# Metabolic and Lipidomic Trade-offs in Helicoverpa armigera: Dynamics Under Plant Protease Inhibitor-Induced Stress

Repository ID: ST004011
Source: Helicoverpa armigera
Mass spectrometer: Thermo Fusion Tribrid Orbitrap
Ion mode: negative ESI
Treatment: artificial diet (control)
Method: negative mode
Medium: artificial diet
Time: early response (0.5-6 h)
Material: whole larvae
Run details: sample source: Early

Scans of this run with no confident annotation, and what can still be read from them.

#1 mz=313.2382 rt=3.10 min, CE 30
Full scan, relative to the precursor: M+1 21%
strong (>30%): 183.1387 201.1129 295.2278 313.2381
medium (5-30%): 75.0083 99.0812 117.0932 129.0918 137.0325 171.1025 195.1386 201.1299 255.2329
Likely the lipid FA 18:1;O2 (C18H34O4, [M-H]-). Estimated probability 0.77.
Peaks:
75.0083 C2H3O3-
99.0812 C6H11O-
129.0918 C7H13O2-
171.1025 C9H15O3-
183.1387 C11H19O2-
195.1386 C12H19O2-
201.1129 C10H17O4-
255.2329 C16H31O2- (C2H2O2 lost)
295.2278 C18H31O3- (H2O lost)
313.2381 precursor

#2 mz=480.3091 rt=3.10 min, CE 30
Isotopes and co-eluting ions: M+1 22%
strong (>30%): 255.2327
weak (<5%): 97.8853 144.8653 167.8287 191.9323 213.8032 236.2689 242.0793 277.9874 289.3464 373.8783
Likely formula C23H48NO7P ([M-H]-, ion C23H47NO7P-). Estimated probability 0.74.
Chance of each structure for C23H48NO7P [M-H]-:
CCCCCCCCCCCCCCCC(=O)OCC(O)COP(=O)(O)OCCN(C)C 0.25
CCCCCCCCCCCCCCCC(=O)OC(COCC)COP(=O)(O)OCCN 0.06
something else 0.69
Peaks:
242.0793 C7H17NO6P-
255.2327 C16H31O2-

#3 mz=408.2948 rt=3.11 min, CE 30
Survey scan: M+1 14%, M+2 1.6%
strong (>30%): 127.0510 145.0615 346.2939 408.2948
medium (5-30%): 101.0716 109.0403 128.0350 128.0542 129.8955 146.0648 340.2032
Likely the lipid FA 18:2 amide of glutamine (C23H40N2O4, [M-H]-). The selected precursor is its M+1 isotope peak. Estimated probability 0.85.

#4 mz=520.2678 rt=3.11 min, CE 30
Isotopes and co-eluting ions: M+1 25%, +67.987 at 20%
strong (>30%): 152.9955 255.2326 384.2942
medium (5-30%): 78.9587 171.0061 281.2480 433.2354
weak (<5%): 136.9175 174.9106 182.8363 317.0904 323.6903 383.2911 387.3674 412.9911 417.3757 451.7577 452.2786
A weak lead: LPS 18:2, C24H44NO9P, [M-H]-. Estimated probability 0.65.
Peaks:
78.9587 O3P-
152.9955 C3H6O5P-
171.0061 C3H8O6P-
255.2326 C16H31O2-
281.2480 C18H33O2-
433.2354 C21H38O7P- (C3H5NO2 lost)

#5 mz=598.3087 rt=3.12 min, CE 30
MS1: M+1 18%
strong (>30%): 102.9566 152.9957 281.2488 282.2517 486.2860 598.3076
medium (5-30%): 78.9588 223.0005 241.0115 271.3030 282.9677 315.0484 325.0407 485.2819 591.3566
Composition C27H50O12P-; not identified further. Class: Glycerophospholipids. The selected precursor is its M+1 isotope peak. Estimated probability 0.98.

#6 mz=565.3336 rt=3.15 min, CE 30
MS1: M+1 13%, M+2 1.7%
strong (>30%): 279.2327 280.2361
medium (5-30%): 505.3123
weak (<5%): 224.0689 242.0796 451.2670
Composition C27H51NO9P-; not identified further. The selected precursor is its M+1 isotope peak.

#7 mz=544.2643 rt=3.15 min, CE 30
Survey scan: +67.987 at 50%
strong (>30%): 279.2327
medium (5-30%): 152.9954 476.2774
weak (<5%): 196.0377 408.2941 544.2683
Likely the lipid LPE 18:2 (C23H44NO7P, [M-H+HCOONa]-). Another ion of the same compound would help confirm this. Estimated probability 0.71.
Peaks:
279.2327 C18H31O2-
544.2683 precursor

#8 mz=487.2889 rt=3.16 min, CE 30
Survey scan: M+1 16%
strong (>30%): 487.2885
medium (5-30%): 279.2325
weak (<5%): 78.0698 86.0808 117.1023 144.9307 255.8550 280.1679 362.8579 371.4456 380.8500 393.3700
Ion formula probably C25H43O9-. A better scan would help confirm this.

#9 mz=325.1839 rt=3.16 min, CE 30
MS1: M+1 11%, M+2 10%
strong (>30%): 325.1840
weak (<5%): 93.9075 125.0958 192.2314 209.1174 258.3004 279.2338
Ion formula probably C18H29O3S-. A better scan would help confirm this.

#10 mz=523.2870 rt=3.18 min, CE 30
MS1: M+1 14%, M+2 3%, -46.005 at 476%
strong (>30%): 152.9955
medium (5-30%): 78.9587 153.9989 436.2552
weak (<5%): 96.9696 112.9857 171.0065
Composition C24H45NO9P-; not identified further. The selected precursor is its M+1 isotope peak. Estimated probability 0.98.

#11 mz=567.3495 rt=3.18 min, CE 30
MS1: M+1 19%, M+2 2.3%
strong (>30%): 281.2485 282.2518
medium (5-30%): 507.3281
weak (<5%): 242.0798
Composition C27H53NO9P-; not identified further. The selected precursor is its M+1 isotope peak.

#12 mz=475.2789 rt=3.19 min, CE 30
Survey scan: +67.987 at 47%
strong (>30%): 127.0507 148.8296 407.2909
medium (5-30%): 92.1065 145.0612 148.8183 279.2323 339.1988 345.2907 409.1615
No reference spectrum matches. Formula: undetermined.

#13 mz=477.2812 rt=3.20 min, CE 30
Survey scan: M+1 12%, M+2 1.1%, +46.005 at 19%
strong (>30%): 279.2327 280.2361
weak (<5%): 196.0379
Composition C23H43NO7P-; not identified further. The selected precursor is its M+1 isotope peak.

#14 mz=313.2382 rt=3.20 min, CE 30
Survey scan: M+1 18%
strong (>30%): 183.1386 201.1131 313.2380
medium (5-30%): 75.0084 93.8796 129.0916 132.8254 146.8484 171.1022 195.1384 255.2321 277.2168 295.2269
Likely the lipid FA 18:1;O2 (C18H34O4, [M-H]-). Estimated probability 0.78.
Peaks:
75.0084 C2H3O3-
129.0916 C7H13O2-
171.1022 C9H15O3-
183.1386 C11H19O2-
195.1384 C12H19O2-
201.1131 C10H17O4-
255.2321 C16H31O2- (C2H2O2 lost)
277.2168 C18H29O2- (2 H2O lost)
295.2269 C18H31O3- (H2O lost)
313.2380 precursor

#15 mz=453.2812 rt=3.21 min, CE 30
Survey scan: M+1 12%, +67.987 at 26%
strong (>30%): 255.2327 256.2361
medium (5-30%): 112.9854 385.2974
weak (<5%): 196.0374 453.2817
Composition C21H43NO7P-; not identified further. The selected precursor is its M+1 isotope peak.

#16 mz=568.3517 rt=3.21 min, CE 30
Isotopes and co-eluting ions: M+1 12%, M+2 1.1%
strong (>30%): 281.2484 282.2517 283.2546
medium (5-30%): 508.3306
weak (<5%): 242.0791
A weak lead: LPC 18:1, C26H52NO7P, [M+HCOO]-. The selected precursor is its M+2 isotope peak. Estimated probability 0.52.

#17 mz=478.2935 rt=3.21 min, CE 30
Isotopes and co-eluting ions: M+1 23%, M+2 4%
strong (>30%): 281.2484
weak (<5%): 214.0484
Likely the lipid LPE 18:1 (C23H46NO7P, [M-H]-). Estimated probability 0.81.
Peaks:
281.2484 C18H33O2-

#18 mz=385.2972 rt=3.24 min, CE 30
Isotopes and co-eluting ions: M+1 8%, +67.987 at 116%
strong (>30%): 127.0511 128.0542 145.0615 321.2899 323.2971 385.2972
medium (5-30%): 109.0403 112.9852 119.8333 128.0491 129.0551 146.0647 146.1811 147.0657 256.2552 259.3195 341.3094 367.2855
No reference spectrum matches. Formula: undetermined. Losses from the precursor: C5H7NO3 to 256.2552.

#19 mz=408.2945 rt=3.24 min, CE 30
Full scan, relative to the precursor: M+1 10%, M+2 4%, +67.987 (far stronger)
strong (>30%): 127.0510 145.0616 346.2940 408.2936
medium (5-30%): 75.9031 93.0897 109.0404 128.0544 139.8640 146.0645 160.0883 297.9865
Likely the lipid FA 18:2 amide of glutamine (C23H40N2O4, [M-H]-). The selected precursor is its M+1 isotope peak. Estimated probability 0.84.

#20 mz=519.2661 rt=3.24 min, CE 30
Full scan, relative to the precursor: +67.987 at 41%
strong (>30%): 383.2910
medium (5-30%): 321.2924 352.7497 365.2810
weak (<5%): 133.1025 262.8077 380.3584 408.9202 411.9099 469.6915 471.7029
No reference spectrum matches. Formula: undetermined.

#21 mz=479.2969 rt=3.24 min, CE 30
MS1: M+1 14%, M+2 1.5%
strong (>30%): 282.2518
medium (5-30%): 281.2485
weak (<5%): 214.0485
Composition C23H45NO7P-; not identified further. The selected precursor is its M+1 isotope peak.

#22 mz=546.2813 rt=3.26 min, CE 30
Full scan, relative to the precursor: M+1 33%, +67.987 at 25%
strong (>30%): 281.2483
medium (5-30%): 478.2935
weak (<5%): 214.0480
A weak lead: LPE 18:1, C23H46NO7P, [M-H+HCOONa]-. Another ion of the same compound would help confirm this. Estimated probability 0.52.
Peaks:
281.2483 C18H33O2-

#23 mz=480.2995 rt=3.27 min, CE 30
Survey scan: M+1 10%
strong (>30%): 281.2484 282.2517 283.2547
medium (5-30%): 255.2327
A weak lead: LPE 18:1, C23H46NO7P, [M-H]-. The selected precursor is its M+2 isotope peak. Estimated probability 0.52.

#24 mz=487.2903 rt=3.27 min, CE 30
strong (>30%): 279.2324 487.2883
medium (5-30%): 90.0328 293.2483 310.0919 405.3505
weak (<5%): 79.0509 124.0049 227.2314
Ion formula probably C25H43O9-. Estimated probability 0.63.
Peaks:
279.2324 C18H31O2-
293.2483 C19H33O2-
487.2883 precursor

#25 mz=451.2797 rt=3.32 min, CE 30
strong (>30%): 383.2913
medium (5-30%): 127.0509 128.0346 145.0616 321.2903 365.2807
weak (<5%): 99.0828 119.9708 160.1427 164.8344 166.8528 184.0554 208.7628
[M-H+HCOONa]- of C21H40N2O4; probably Gln-C16:0, CCCCCCCCCCCCCCCC(=O)NC(CCC(N)=O)C(=O)O or a near isomer. Another ion of the same compound would help confirm this. Estimated probability 0.80.
Peaks:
127.0509 C5H7N2O2-
128.0346 C5H6NO3-
145.0616 C5H9N2O3-
365.2807 C21H37N2O3- (CH3NaO3 lost)
